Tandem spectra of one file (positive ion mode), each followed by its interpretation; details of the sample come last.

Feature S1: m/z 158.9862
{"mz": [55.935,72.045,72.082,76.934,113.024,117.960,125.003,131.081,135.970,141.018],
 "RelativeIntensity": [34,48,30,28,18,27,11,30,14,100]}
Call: Formula: undetermined. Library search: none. tR 9.3 min.

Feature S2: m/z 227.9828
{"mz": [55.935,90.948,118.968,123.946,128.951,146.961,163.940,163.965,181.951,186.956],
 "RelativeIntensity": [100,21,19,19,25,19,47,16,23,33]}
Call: Reads as inorganic or metal-containing ion. tR 9.5 min.

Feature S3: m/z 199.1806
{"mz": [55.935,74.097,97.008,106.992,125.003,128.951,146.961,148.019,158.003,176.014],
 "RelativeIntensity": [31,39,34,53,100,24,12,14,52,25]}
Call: Ion formula probably C11H23N2O+. A better scan would help confirm this. Much of the strong signal is not assigned to this ion. tR 9.7 min.

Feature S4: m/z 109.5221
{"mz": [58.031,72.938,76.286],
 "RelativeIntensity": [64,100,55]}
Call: Reads as inorganic or metal-containing ion. A better scan would help confirm this. tR 9.7 min.

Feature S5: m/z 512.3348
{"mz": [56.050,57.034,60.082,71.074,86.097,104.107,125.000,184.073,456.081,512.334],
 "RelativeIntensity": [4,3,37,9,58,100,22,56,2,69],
 "ann": ["C3H6N+","","C3H10N+","","C5H12N+","C5H14NO+","C2H6O4P+","C5H15NO4P+","","C24H51NO8P+ (precursor)"]}
Call: Tentatively the lipid LPC 16:0;O (C24H50NO8P, [M+H]+). tR 9.3 min.

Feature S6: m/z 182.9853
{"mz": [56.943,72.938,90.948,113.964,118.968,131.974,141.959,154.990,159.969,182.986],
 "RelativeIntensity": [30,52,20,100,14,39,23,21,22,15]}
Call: Reads as inorganic or metal-containing ion. tR 9.7 min.

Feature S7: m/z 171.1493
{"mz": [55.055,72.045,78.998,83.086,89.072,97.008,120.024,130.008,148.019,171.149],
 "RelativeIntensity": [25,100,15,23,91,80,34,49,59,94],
 "ann": ["C4H7+ (C5H12N2O lost)","C3H6NO+ (C6H13N lost)","","C6H11+ (C3H8N2O lost)","C3H9N2O+ (C6H10 lost)","","","","","C9H19N2O+ (precursor)"]}
Call: Ion C9H19N2O+, likely [M+H]+ of C9H18N2O; structure open. tR 9.5 min.
Candidates for C9H18N2O [M+H]+, with the chance of each: 3-Cyclohexyl-1,1-dimethylurea, CN(C)C(=O)NC1CCCCC1 0.43 | something else 0.57

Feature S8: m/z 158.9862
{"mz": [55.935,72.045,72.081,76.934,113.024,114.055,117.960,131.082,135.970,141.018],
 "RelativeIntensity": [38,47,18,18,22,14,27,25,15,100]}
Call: Formula: undetermined. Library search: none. tR 9.6 min.

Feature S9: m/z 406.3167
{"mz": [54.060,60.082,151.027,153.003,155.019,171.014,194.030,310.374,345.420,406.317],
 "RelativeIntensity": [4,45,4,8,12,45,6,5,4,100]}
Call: By mass alone: 60.082 C3H10N+. Formula: undetermined. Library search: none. tR 9.3 min.

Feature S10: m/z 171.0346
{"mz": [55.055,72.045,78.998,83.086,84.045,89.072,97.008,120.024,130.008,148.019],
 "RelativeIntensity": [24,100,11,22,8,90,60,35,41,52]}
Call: By mass alone: 84.045 C4H6NO+, 55.055 C4H7+. Formula: undetermined. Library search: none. tR 9.6 min.

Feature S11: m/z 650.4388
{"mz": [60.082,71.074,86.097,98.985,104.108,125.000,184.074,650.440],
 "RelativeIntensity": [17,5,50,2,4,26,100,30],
 "ann": ["C3H10N+","","C5H12N+","","C5H14NO+","C2H6O4P+","C5H15NO4P+","C33H65NO9P+ (precursor)"]}
Call: Likely the lipid PC 25:1;O (C33H65NO9P, [M]+). tR 9.5 min.

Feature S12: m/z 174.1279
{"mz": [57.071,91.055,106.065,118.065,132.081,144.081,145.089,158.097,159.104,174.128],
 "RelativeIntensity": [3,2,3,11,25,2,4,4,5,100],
 "ann": ["C4H9+ (C8H7N lost)","C7H7+ (C5H9N lost)","C7H8N+ (C5H8 lost)","C8H8N+ (C4H8 lost)","C9H10N+ (C3H6 lost)","C10H10N+ (C2H6 lost)","C10H11N+•","C11H12N+ (CH4 lost)","C11H13N+•","C12H16N+ (precursor)"]}
Call: [M+H]+ of C12H15N, probably 2,2,4-Trimethyl-1,2-dihydroquinoline, CC1=CC(C)(C)Nc2ccccc21. Likely class: Quinolines and derivatives. tR 9.5 min.
Candidates for C12H15N [M+H]+, with the chance of each: 2,2,4-Trimethyl-1,2-dihydroquinoline, CC1=CC(C)(C)Nc2ccccc21 0.86 | something else 0.14

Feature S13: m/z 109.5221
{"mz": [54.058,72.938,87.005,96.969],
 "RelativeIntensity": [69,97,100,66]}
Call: Reads as inorganic or metal-containing ion. A better scan would help confirm this. tR 9.6 min.

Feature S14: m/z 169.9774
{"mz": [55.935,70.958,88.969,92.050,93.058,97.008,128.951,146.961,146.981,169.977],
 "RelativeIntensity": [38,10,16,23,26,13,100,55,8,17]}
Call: Reads as inorganic or metal-containing ion. tR 9.5 min.

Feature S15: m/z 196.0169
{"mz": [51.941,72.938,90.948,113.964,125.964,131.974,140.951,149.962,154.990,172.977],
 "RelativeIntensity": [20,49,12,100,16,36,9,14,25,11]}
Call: Reads as inorganic or metal-containing ion. tR 9.4 min.

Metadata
Organism or sample type: Mus musculus domesticus
MS platform: Q Exactive
Study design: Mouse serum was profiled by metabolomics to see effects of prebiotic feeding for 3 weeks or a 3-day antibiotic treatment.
Material: serum
Data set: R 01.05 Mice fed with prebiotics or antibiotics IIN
